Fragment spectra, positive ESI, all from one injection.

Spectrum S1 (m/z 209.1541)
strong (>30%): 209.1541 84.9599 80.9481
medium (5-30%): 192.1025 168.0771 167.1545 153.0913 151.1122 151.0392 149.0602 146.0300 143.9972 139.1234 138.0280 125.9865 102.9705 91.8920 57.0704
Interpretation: Ion formula probably C13H21O2+. A better scan would help confirm this. Some main peaks are unassigned, so the spectrum may be mixed. Eluted at 225 s.

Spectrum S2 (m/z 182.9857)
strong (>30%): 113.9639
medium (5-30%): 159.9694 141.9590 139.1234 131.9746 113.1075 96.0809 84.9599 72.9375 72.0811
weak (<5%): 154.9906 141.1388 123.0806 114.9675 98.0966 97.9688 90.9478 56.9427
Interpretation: Likely inorganic or metal-containing ion. Eluted at 221 s.

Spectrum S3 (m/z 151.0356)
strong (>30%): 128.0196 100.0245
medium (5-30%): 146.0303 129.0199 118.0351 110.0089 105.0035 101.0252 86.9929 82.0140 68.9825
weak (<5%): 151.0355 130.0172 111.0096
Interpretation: Reads as magnesium adduct ion (MgC5H7N2O2+). Eluted at 240 s.

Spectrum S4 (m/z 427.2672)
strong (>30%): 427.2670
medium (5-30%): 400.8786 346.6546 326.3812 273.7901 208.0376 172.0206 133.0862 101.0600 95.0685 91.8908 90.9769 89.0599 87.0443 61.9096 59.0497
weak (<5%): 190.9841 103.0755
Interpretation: Fragments with one fitting formula: 133.0862 C6H13O3+, 103.0755 C5H11O2+, 101.0600 C5H9O2+, 89.0599 C4H9O2+, 87.0443 C4H7O2+, 59.0497 C3H7O+. Eluted at 235 s.

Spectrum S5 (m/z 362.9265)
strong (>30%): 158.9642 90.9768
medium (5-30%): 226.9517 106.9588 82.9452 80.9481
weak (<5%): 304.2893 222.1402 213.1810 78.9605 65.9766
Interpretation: Reads as salt cluster ion (C5H5O10Na6+). Eluted at 215 s.

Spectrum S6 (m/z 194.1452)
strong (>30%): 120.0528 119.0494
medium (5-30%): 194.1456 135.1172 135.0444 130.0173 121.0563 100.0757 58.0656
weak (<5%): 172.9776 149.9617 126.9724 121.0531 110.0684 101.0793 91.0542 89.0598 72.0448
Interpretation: Ion formula probably C12H18NO+. What was isolated is the M+2 isotope of that ion. Eluted at 241 s.

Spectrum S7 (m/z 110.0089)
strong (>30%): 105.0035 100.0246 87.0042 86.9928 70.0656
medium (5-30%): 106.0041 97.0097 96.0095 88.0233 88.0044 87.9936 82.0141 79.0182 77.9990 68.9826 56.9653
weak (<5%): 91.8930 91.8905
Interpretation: Reads as magnesium adduct ion (MgC3H4NO2+). Eluted at 222 s.

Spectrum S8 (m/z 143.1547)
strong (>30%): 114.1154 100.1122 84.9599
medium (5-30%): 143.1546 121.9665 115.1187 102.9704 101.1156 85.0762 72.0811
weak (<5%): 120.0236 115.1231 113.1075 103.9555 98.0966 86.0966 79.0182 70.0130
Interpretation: C8H19N2+; most likely C8H18N2 as [M+H]+. No structure assigned. Eluted at 227 s.
Peaks:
- 143.1546 C8H19N2+ (precursor)
- 100.1122 C6H14N+ (loss of C2H5N)
- 85.0762 C4H9N2+ (loss of C4H10)
- 72.0811 C4H10N+ (loss of C4H9N)

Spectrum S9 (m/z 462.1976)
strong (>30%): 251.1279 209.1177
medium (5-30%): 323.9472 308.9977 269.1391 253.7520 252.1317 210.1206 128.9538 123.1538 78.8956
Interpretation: Ion formula probably C20H32NO11+. A better scan would help confirm this. Eluted at 238 s.
Peaks:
- 269.1391 C14H21O5+
- 251.1279 C14H19O4+
- 209.1177 C12H17O3+

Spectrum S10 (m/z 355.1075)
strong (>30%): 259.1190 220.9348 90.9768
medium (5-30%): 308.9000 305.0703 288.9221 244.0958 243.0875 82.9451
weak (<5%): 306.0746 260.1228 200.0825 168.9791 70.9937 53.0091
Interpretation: The ion is C14H19N4O5S+. A better scan would help confirm this. Some main peaks are unassigned, so the spectrum may be mixed. Eluted at 226 s.

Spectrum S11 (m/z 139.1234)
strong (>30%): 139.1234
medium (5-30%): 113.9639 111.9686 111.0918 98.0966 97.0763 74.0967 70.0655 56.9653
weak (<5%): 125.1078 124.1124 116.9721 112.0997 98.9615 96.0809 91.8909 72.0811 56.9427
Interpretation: Ion formula probably C8H15N2+. The call may need more than this one scan. Eluted at 228 s.
Peaks:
- 139.1234 C8H15N2+ (precursor)
- 125.1078 C7H13N2+ (loss of CH2)
- 111.0918 C6H11N2+ (loss of C2H4)
- 98.0966 C6H12N+ (loss of C2H3N)
- 97.0763 C5H9N2+ (loss of C3H6)
- 96.0809 C6H10N+ (loss of C2H5N)
- 74.0967 C4H12N+ (loss of C4H3N)
- 72.0811 C4H10N+ (loss of C4H5N)
- 70.0655 C4H8N+ (loss of C4H7N)

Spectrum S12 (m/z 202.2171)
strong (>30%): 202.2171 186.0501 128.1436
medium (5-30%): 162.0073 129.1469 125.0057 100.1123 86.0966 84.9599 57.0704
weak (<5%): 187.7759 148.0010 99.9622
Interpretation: C12H28NO+; most likely C12H27NO as [M+H]+. No structure assigned. Eluted at 225 s.

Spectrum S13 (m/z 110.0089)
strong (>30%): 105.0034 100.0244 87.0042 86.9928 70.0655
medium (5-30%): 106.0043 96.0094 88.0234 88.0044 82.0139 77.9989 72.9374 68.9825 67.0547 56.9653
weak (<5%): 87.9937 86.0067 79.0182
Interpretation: Reads as magnesium adduct ion (MgC3H4NO2+). Eluted at 243 s.

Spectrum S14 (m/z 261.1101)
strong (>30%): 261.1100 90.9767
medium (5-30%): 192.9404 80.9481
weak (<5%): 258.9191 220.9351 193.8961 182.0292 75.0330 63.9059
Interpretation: The ion is C13H18NaO4+. Another ion of the same compound would help confirm this. Eluted at 236 s.

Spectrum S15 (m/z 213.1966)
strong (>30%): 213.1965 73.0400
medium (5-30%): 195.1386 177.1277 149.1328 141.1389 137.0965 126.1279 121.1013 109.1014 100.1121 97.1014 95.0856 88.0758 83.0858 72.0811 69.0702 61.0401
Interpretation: C12H25N2O+; most likely C12H24N2O as [M+H]+. No structure assigned. Eluted at 216 s.
Peaks:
- 213.1965 C12H25N2O+ (precursor)
- 149.1328 C11H17+ (loss of CH8N2O)
- 141.1389 C8H17N2+ (loss of C4H8O)
- 126.1279 C8H16N+ (loss of C4H9NO)
- 121.1013 C9H13+ (loss of C3H12N2O)
- 109.1014 C8H13+
- 100.1121 C6H14N+
- 97.1014 C7H13+
- 95.0856 C7H11+
- 88.0758 C4H10NO+
- 83.0858 C6H11+
- 73.0400 C2H5N2O+
- 72.0811 C4H10N+
- 69.0702 C5H9+

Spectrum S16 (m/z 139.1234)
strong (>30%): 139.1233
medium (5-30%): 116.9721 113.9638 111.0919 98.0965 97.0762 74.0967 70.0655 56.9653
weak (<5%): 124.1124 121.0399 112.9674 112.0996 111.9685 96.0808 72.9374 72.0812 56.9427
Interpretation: Ion formula probably C8H15N2+. A better scan would help confirm this. Eluted at 251 s.
Peaks:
- 139.1233 C8H15N2+ (precursor)
- 111.0919 C6H11N2+ (loss of C2H4)
- 98.0965 C6H12N+ (loss of C2H3N)
- 97.0762 C5H9N2+ (loss of C3H6)
- 96.0808 C6H10N+ (loss of C2H5N)
- 74.0967 C4H12N+ (loss of C4H3N)
- 72.0812 C4H10N+ (loss of C4H5N)
- 70.0655 C4H8N+ (loss of C4H7N)

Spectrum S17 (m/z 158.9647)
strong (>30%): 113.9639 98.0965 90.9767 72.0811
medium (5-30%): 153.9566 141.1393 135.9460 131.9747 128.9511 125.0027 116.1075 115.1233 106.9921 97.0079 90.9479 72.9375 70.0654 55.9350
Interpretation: Likely inorganic or metal-containing ion. A better scan would help confirm this. Eluted at 226 s.

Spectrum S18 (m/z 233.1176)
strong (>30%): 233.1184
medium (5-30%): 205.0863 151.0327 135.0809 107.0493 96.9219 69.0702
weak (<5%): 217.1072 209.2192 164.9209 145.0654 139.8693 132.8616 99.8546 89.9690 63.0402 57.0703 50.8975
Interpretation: Ion formula probably C14H17O3+. Eluted at 220 s.

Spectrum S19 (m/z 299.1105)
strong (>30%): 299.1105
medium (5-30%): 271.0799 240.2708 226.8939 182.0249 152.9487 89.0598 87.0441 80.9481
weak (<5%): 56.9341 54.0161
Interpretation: Tentatively Triethyl citrate, CCOC(=O)CC(O)(CC(=O)OCC)C(=O)OCC (C12H20O7, [M+Na]+). Eluted at 219 s.

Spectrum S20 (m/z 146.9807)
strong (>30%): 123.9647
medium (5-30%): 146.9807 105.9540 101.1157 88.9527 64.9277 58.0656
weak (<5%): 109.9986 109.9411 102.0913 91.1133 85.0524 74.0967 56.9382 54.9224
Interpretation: Likely inorganic or metal-containing ion. Eluted at 251 s.

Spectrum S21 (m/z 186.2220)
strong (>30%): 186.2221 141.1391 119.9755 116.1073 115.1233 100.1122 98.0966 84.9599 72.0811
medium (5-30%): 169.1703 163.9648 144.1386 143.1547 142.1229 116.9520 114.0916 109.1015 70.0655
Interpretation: Ion formula probably C12H28N+. Some main peaks are unassigned, so the spectrum may be mixed. Eluted at 236 s.

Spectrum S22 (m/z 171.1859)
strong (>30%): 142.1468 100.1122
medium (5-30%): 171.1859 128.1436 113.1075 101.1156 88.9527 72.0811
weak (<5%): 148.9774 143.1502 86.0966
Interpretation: C10H23N2+; most likely C10H22N2 as [M+H]+. No structure assigned. Eluted at 213 s.
Possible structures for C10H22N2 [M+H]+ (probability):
- N,N,N',N'-tetraethylethene-1,2-diamine, CCN(C=CN(CC)CC)CC (0.17)
- something else (0.83)
Peaks:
- 171.1859 C10H23N2+ (precursor)
- 128.1436 C8H18N+ (loss of C2H5N)
- 113.1075 C6H13N2+ (loss of C4H10)
- 100.1122 C6H14N+ (loss of C4H9N)
- 86.0966 C5H12N+ (loss of C5H11N)
- 72.0811 C4H10N+ (loss of C6H13N)

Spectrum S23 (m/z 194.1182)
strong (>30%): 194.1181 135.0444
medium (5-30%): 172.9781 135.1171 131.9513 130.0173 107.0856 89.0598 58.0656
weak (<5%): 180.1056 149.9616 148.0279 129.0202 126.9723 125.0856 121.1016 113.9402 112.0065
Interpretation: Ion formula probably C11H16NO2+. Eluted at 232 s.
Possible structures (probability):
- (3-carboxyphenyl)methyl-trimethylazanium, C[N+](C)(C)Cc1cccc(C(=O)O)c1 as [M]+ (0.34)
- (4-carboxyphenyl)methyl-trimethylazanium, C[N+](C)(C)Cc1ccc(C(=O)O)cc1 as [M]+ (0.12)
- 1,3-Benzodioxolylbutanamine, CCC(N)Cc1ccc2c(c1)OCO2 as [M+H]+ (0.05)
- something else (0.49)
Peaks:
- 194.1181 C11H16NO2+ (precursor)
- 135.1171 C10H15+ (loss of CHNO2)
- 135.0444 C8H7O2+ (loss of C3H9N)
- 121.1016 C9H13+ (loss of C2H3NO2)
- 107.0856 C8H11+ (loss of C3H5NO2)
- 58.0656 C3H8N+

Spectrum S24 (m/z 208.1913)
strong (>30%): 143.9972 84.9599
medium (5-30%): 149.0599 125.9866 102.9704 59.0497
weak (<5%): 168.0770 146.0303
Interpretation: Ion formula probably C10H26NO3+. A better scan would help confirm this. Some main peaks are unassigned, so the spectrum may be mixed. Eluted at 220 s.

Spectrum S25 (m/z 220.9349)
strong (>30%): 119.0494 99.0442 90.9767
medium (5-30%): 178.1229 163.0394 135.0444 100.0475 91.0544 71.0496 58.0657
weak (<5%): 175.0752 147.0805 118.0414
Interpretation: Likely inorganic or metal-containing ion. A better scan would help confirm this. Eluted at 244 s.

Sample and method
Species: Homo sapiens
MS platform: Q Exactive
Study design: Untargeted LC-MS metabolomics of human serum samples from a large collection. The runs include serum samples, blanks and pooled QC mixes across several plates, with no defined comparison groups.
Run details: material: serum
Title: U19 T1000 Serum Untargeted Metabolomics
Accession: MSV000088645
